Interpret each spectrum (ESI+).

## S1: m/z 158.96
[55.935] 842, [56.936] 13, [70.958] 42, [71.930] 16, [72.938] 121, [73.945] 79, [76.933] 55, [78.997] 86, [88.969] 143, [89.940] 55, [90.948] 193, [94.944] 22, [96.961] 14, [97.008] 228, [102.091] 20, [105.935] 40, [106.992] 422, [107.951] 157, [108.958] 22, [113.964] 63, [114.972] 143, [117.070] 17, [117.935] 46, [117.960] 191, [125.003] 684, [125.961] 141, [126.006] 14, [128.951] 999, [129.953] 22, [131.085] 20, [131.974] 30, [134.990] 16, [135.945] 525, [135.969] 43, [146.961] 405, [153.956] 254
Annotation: Likely inorganic or metal-containing ion. RT 3.2 min.

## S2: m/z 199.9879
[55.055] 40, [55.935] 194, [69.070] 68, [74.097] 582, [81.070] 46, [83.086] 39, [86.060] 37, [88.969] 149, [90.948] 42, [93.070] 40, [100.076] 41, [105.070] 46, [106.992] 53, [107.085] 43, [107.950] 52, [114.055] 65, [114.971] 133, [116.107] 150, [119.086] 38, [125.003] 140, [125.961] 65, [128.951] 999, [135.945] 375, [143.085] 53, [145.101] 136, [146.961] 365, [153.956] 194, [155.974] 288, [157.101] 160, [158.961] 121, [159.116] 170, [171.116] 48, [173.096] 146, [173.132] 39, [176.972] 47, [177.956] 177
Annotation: Likely iron adduct ion: FeC5H8N2O3+. RT 3.2 min.

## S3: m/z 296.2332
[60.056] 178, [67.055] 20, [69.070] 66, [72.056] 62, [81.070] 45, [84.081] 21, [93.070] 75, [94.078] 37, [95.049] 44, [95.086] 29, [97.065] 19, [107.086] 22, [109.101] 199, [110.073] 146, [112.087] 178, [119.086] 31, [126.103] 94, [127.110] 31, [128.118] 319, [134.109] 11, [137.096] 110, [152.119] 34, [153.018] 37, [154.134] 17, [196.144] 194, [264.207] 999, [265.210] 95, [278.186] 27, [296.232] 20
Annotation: Small ions: 128.118 C6H14N3+, 126.103 C6H12N3+, 112.087 C5H10N3+, 109.101 C8H13+, 93.070 C7H9+, 69.070 C5H9+. RT 3.2 min.

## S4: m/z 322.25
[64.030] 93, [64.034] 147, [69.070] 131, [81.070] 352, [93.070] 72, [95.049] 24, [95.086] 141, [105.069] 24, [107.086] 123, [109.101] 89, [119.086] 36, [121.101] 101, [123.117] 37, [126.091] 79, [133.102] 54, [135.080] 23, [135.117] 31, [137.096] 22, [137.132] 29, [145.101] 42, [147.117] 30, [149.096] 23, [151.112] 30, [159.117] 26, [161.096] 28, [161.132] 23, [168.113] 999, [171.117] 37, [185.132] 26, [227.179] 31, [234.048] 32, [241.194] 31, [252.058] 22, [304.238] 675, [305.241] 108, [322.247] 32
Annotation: Small ions: 168.113 C8H14N3O+, 126.091 C7H12NO+, 109.101 C8H13+, 107.086 C8H11+, 95.086 C7H11+, 93.070 C7H9+, 81.070 C6H9+, 69.070 C5H9+. RT 3.2 min.

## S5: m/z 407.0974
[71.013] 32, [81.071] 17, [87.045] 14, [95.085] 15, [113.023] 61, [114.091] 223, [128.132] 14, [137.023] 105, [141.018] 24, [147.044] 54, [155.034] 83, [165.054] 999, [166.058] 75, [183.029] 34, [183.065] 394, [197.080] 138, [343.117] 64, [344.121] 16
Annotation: Small ions: 114.091 C6H12NO+, 113.023 C5H5O3+. RT 3.2 min.

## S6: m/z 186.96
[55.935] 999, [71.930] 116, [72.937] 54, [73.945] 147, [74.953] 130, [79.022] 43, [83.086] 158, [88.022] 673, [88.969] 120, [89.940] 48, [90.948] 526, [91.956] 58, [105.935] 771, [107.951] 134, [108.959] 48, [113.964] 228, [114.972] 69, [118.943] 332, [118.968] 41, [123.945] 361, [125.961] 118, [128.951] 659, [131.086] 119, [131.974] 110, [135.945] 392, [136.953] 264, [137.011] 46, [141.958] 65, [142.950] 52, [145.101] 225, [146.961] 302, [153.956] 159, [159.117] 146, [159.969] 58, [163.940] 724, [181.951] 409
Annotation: Likely inorganic or metal-containing ion. RT 3.2 min.

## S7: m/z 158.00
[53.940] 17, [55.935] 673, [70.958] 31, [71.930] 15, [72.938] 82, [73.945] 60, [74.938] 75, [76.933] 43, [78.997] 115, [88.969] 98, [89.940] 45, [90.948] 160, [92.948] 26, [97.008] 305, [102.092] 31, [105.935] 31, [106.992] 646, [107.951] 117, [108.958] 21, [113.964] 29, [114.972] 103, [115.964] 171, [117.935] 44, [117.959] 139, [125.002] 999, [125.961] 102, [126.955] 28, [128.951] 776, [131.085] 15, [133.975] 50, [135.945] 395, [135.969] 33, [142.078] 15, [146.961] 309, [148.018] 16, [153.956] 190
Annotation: Likely inorganic or metal-containing ion. RT 3.2 min.

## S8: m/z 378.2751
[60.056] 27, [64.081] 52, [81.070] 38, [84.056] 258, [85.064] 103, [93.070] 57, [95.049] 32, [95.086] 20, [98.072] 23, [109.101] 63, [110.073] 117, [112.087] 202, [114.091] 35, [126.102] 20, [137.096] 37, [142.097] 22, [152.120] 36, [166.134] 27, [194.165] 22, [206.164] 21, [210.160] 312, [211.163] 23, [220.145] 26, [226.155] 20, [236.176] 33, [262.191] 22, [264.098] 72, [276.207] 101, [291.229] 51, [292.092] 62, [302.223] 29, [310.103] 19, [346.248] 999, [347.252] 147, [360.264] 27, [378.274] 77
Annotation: Small ions: 112.087 C5H10N3+, 109.101 C8H13+, 93.070 C7H9+, 84.056 C3H6N3+. RT 3.2 min.

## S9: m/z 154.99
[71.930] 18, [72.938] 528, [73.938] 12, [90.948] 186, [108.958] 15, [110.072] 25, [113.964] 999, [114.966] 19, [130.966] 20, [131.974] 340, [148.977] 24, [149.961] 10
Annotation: Likely inorganic or metal-containing ion. RT 3.2 min.

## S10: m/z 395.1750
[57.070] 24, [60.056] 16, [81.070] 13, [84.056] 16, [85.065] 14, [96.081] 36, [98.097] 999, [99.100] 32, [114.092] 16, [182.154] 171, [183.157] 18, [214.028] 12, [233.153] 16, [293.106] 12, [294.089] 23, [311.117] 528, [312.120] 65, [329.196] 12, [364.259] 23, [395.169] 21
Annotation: Small ions: 98.097 C6H12N+. RT 3.2 min.

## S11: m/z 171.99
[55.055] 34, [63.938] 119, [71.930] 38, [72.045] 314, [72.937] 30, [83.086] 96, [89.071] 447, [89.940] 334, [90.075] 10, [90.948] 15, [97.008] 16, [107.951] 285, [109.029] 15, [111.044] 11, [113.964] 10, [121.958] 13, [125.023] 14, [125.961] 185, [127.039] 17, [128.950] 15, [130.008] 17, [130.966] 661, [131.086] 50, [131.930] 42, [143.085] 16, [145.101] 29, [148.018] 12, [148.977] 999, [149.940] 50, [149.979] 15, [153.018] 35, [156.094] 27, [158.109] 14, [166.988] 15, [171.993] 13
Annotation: Likely inorganic or metal-containing ion. RT 3.2 min.

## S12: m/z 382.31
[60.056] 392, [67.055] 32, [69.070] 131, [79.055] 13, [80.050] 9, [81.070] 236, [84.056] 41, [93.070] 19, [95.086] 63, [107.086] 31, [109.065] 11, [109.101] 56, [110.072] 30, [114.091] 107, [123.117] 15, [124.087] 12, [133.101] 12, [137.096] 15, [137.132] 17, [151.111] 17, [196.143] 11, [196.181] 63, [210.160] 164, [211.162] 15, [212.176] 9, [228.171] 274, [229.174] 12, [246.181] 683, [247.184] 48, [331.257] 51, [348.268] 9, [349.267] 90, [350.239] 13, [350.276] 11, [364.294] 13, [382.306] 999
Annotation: Small ions: 114.091 C6H12NO+, 109.101 C8H13+, 95.086 C7H11+, 84.056 C3H6N3+, 81.070 C6H9+, 69.070 C5H9+. RT 3.2 min.

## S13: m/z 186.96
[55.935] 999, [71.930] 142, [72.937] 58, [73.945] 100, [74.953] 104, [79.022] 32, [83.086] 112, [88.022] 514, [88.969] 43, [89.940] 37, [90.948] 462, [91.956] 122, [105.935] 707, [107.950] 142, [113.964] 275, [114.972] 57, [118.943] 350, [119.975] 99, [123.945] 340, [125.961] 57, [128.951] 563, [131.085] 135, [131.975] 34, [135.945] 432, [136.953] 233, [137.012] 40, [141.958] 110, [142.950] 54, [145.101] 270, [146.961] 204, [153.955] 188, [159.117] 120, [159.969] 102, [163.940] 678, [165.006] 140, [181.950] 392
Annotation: Likely inorganic or metal-containing ion. RT 3.2 min.

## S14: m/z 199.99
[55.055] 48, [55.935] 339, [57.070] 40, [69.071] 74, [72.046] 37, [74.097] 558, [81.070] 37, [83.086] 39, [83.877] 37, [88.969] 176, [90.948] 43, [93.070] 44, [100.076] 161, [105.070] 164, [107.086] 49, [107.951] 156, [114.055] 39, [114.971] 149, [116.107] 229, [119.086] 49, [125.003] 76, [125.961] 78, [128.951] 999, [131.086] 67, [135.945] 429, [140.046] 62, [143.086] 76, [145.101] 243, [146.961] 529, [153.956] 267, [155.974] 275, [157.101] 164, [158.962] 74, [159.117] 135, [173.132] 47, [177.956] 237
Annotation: Likely iron adduct ion: FeC4H13O3Cl+. RT 3.2 min.

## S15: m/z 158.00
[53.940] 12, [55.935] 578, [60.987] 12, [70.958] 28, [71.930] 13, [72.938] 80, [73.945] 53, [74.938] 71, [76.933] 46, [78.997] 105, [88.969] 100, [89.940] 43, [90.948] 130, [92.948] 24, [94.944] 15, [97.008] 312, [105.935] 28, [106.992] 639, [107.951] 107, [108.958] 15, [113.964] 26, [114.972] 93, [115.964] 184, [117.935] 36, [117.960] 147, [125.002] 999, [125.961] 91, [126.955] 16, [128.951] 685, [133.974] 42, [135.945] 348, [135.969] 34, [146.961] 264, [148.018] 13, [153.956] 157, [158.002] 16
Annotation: Likely inorganic or metal-containing ion. RT 3.2 min.

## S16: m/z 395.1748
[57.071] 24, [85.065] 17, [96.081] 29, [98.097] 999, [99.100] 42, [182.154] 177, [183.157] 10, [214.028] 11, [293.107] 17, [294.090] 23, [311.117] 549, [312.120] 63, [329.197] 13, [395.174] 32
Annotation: Small ions: 98.097 C6H12N+. RT 3.2 min.

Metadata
Species: Euphorbiaceae
Mass spectrometer: Q-Exactive Plus
Preparation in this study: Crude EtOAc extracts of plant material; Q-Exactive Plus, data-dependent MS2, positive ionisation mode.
Material: plant crude extract
Setting: New Caledonia
Method: Q-Exactive Plus, ddMS2, positive mode
Extract: ethyl acetate
Dataset: New Caledonian Euphorbiaceae part1
